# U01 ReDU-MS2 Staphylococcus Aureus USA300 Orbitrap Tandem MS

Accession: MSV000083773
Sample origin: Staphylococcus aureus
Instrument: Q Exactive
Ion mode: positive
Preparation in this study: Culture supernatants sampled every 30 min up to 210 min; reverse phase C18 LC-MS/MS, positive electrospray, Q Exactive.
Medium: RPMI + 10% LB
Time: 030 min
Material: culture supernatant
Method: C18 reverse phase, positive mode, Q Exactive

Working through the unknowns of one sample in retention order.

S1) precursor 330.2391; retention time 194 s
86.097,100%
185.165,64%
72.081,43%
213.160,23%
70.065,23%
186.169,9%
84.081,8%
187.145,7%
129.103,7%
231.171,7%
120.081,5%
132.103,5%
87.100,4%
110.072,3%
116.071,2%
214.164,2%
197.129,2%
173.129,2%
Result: C16H32N3O4+; most likely C16H31N3O4 as [M+H]+. No structure assigned.
Peak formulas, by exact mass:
  70.065 = C4H8N+
  72.081 = C4H10N+
  84.081 = C5H10N+
  86.097 = C5H12N+
  120.081 = C8H10N+
  129.103 = C6H13N2O+
  132.103 = C6H14NO2+
  185.165 = C10H21N2O+
  187.145 = C9H19N2O2+
  213.160 = C11H21N2O2+
  231.171 = C11H23N2O3+ loss of C5H9NO
Structure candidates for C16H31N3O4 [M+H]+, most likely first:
  Leu-Val-Val, CC(C)CC(N)C(=O)NC(C(=O)NC(C(=O)O)C(C)C)C(C)C, p=0.11
  Ile-Val-Val, CCC(C)C(N)C(=O)NC(C(=O)NC(C(=O)O)C(C)C)C(C)C, p=0.05
  Val-Ile-Val, CCC(C)C(NC(=O)C(N)C(C)C)C(=O)NC(C(=O)O)C(C)C, p=0.05
  Val-Leu-Val, CC(C)CC(NC(=O)C(N)C(C)C)C(=O)NC(C(=O)O)C(C)C, p=0.03
  not listed, p=0.76

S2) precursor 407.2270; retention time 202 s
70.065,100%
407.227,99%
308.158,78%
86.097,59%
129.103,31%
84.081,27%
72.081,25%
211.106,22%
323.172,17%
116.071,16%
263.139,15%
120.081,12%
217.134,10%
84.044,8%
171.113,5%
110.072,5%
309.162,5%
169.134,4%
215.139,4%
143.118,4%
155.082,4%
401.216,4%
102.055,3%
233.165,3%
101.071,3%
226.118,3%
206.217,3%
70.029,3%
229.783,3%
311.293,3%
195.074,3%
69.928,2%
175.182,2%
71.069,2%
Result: C18H32N4NaO5+; most likely C18H32N4O5 as [M+Na]+. No structure assigned.
Peak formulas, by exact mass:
  70.065 = C4H8N+
  72.081 = C4H10N+
  84.044 = C4H6NO+
  84.081 = C5H10N+
  86.097 = C5H12N+
  110.072 = C5H8N3+
  116.071 = C5H10NO2+
  120.081 = C8H10N+
  129.103 = C6H13N2O+
  143.118 = C7H15N2O+
  169.134 = C9H17N2O+
  171.113 = C8H15N2O2+
  211.106 = C8H16N2NaO3+
  215.139 = C10H19N2O3+
  217.134 = C13H17N2O+
  263.139 = C14H19N2O3+
  308.158 = C13H23N3NaO4+ loss of C5H9NO
  323.172 = C15H23N4O4+ loss of C3H9NaO
  407.227 = C18H32N4NaO5+ (precursor)

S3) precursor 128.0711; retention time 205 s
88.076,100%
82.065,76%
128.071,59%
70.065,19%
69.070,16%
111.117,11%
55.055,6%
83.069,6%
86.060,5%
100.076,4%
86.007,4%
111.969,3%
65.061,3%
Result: C6H10NO2+; most likely C6H9NO2 as [M+H]+. No structure assigned.
Peak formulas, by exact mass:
  55.055 = C4H7+ loss of C2H3NO2
  69.070 = C5H9+ loss of CHNO2
  70.065 = C4H8N+ loss of C2H2O2
  82.065 = C5H8N+ loss of CH2O2
  86.060 = C4H8NO+ loss of C2H2O
  100.076 = C5H10NO+ loss of CO
  128.071 = C6H10NO2+ (precursor)
Structure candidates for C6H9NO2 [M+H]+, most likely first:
  2,3,4,5-tetrahydropyridine-2-carboxylic acid, O=C(O)C1CCCC=N1, p=0.11
  4-methyl-2,3-dihydro-1H-pyrrole-2-carboxylic acid, CC1=CNC(C(=O)O)C1, p=0.06
  not listed, p=0.83

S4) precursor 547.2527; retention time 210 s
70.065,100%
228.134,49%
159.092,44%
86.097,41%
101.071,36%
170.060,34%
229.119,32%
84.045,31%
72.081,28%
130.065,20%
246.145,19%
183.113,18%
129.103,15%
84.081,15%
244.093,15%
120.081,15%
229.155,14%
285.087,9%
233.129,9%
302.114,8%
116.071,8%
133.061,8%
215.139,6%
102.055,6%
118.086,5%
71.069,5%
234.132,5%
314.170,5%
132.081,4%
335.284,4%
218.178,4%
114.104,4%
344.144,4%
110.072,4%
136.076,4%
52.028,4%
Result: Small ions: 159.092 C10H11N2+, 130.065 C9H8N+, 129.103 C6H13N2O+, 120.081 C8H10N+, 118.086 C5H12NO2+, 116.071 C5H10NO2+, 102.055 C4H8NO2+, 101.071 C4H9N2O+, 86.097 C5H12N+, 84.081 C5H10N+, 84.045 C4H6NO+, 72.081 C4H10N+, 70.065 C4H8N+. Often a marker: 159.092 (tryptophan immonium), 130.065 (indole methylene), 120.081 (phenylalanine immonium); isomers are possible. Formula: undetermined. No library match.

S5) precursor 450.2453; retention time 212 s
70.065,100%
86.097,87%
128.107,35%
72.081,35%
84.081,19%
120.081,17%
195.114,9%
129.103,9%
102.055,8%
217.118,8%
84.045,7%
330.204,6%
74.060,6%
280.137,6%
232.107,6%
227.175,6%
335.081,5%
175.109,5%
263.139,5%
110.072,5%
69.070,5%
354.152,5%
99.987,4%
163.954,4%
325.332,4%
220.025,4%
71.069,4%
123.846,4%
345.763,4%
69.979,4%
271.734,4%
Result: Small ions: 129.103 C6H13N2O+, 128.107 C7H14NO+, 120.081 C8H10N+, 102.055 C4H8NO2+, 86.097 C5H12N+, 84.081 C5H10N+, 84.045 C4H6NO+, 74.060 C3H8NO+, 72.081 C4H10N+, 70.065 C4H8N+. Often a marker: 120.081 (phenylalanine immonium), 86.097 (leucine or isoleucine immonium), 84.081 (lysine or pipecolate immonium); isomers are possible. Ranked ion formulas (unconfirmed): C19H36N3O9+ 0.19. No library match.

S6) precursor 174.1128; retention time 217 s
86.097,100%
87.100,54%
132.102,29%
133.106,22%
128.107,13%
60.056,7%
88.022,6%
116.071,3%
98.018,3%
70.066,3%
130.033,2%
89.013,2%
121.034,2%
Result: Neutral losses: C2H2O to 132.102, CH2O2 to 128.107. Small ions: 132.102 C6H14NO2+, 128.107 C7H14NO+, 86.097 C5H12N+. Often a marker: 86.097 (leucine or isoleucine immonium); isomers are possible. Formula: undetermined. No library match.

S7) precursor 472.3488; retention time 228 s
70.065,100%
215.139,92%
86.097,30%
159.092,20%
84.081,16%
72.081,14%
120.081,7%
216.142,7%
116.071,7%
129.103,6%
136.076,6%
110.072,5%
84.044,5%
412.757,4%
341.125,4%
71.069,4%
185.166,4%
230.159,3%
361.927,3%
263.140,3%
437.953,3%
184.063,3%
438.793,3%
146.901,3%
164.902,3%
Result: Small ions: 159.092 C10H11N2+, 136.076 C8H10NO+, 129.103 C6H13N2O+, 120.081 C8H10N+, 116.071 C5H10NO2+, 110.072 C5H8N3+, 86.097 C5H12N+, 84.081 C5H10N+, 84.044 C4H6NO+, 72.081 C4H10N+, 70.065 C4H8N+. Often a marker: 159.092 (tryptophan immonium), 86.097 (leucine or isoleucine immonium), 84.081 (lysine or pipecolate immonium); isomers are possible. Formula: undetermined. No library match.

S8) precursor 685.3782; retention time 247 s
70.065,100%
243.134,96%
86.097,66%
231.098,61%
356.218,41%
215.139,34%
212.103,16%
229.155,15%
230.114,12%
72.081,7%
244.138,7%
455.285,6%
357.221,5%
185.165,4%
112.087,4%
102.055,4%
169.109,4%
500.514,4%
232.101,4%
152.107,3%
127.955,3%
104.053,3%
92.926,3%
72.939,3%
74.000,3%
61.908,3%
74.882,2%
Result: C31H53N6O11+; most likely C31H52N6O11 as [M+H]+. No structure assigned. Likely class: Carboxylic acids and derivatives.
Peak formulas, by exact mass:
  70.065 = C4H8N+
  72.081 = C4H10N+
  86.097 = C5H12N+
  185.165 = C10H21N2O+
  212.103 = C9H14N3O3+
  215.139 = C10H19N2O3+
  229.155 = C11H21N2O3+
  230.114 = C9H16N3O4+
  231.098 = C9H15N2O5+
  243.134 = C11H19N2O4+
  356.218 = C17H30N3O5+

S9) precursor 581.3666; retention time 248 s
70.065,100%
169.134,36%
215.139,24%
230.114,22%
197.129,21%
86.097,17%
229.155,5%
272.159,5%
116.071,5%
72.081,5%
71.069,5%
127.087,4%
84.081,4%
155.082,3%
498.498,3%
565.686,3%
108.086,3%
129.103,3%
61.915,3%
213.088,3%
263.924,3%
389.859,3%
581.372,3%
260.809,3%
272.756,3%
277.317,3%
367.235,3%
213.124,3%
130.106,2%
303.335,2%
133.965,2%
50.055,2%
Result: Tentatively CC(C)CC(NC(=O)C(NC(=O)C1CCCN1)C(C)C)C(=O)NCC(=O)N1CCCC1C(=O)NC(C(=O)O)C(C)C or a related isomer (C28H48N6O7, [M+H]+).
Peak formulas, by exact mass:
  70.065 = C4H8N+
  72.081 = C4H10N+
  86.097 = C5H12N+
  116.071 = C5H10NO2+
  169.134 = C9H17N2O+
  197.129 = C10H17N2O2+
  215.139 = C10H19N2O3+
  229.155 = C11H21N2O3+
  230.114 = C9H16N3O4+
  581.372 = C28H49N6O7+ (precursor)
Structure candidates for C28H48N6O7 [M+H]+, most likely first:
  CC(C)CC(NC(=O)C(NC(=O)C1CCCN1)C(C)C)C(=O)NCC(=O)N1CCCC1C(=O)NC(C(=O)O)C(C)C, p=0.42
  not listed, p=0.58

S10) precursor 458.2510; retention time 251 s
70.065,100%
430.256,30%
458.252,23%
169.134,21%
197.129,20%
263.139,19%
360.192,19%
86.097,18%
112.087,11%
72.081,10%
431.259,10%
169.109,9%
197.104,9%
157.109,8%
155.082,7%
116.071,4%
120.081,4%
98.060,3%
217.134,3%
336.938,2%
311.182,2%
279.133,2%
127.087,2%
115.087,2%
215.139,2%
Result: Neutral losses: CO to 430.256. Small ions: 169.134 C9H17N2O+, 169.109 C7H13N4O+, 157.109 C6H13N4O+, 155.082 C7H11N2O2+, 112.087 C5H10N3+, 86.097 C5H12N+, 72.081 C4H10N+, 70.065 C4H8N+. Often a marker: 86.097 (leucine or isoleucine immonium), 70.065 (proline immonium); isomers are possible. Formula: undetermined. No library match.

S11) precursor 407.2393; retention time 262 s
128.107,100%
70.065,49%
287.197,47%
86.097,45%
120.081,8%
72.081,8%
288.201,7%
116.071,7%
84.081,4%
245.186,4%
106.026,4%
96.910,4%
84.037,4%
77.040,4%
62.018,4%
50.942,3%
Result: Ranked ion formulas (unconfirmed): C18H35N2O8+ 0.76. If C18H35N2O8+: peaks explained: 287.197 C14H27N2O4+, 245.186 C12H25N2O3+, 128.107 C7H14NO+, 120.081 C8H10N+, 116.071 C5H10NO2+, 86.097 C5H12N+, 84.081 C5H10N+, 72.081 C4H10N+, 70.065 C4H8N+. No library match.

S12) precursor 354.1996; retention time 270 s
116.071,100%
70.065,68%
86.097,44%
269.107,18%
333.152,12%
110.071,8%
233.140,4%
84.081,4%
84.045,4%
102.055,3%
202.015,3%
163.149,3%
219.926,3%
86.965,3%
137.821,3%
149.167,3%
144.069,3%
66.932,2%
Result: Small ions: 116.071 C5H10NO2+, 110.071 C5H8N3+, 86.097 C5H12N+, 70.065 C4H8N+. Often a marker: 86.097 (leucine or isoleucine immonium), 70.065 (proline immonium); isomers are possible. Formula: undetermined. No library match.

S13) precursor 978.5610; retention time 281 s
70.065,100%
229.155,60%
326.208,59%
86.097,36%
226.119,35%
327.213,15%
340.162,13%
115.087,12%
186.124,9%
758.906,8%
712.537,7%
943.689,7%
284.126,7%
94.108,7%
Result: Tentative composition C45H76N11O13+.
Peak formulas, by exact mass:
  70.065 = C4H8N+
  86.097 = C5H12N+
  115.087 = C5H11N2O+
  186.124 = C8H16N3O2+
  226.119 = C10H16N3O3+
  229.155 = C11H21N2O3+
  326.208 = C16H28N3O4+

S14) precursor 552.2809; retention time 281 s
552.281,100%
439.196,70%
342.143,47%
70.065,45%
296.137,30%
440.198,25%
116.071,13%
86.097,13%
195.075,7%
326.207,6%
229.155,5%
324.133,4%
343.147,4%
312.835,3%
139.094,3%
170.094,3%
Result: Tentatively CCC(C)C(NC(=O)C1CCCN1C(=O)C(Cc1ccccc1)NC(=O)C1CCCN1C(=O)CN)C(=O)O or a related isomer (C27H39N5O6, [M+Na]+).
Peak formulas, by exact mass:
  70.065 = C4H8N+
  86.097 = C5H12N+
  116.071 = C5H10NO2+
  170.094 = C10H13NNa+
  195.075 = C7H12N2NaO3+
  229.155 = C11H21N2O3+
  324.133 = C16H19N3NaO3+
  326.207 = C14H29N3NaO4+
  439.196 = C21H28N4NaO5+
  552.281 = C27H39N5NaO6+ (precursor)
Structure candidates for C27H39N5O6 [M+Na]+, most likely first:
  CC(C)CC(NC(=O)C1CCCN1C(=O)C(Cc1ccccc1)NC(=O)C1CCCN1C(=O)CN)C(=O)O, p=0.06
  CCC(C)C(NC(=O)C1CCCN1C(=O)C(Cc1ccccc1)NC(=O)C1CCCN1C(=O)CN)C(=O)O, p=0.06
  CCC(C)C(NC(=O)C1CCCN1C(=O)C(Cc1ccccc1)NC(=O)CNC(=O)C1CCCN1)C(=O)O (in silico), p=0.05
  not listed, p=0.83

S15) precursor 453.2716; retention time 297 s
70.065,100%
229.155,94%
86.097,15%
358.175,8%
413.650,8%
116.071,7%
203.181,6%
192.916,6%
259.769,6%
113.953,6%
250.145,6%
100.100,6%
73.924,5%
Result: C22H37N4O6+; most likely C22H36N4O6 as [M+H]+. No structure assigned.
Peak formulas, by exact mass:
  70.065 = C4H8N+
  86.097 = C5H12N+
  116.071 = C5H10NO2+
  229.155 = C11H21N2O3+

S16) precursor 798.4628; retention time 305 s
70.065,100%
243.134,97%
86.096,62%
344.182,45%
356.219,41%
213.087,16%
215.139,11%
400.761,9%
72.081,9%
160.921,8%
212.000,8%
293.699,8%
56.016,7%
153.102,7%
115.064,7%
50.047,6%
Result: Small ions: 86.096 C5H12N+, 72.081 C4H10N+, 70.065 C4H8N+. Often a marker: 86.096 (leucine or isoleucine immonium), 70.065 (proline immonium); isomers are possible. Formula: undetermined. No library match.
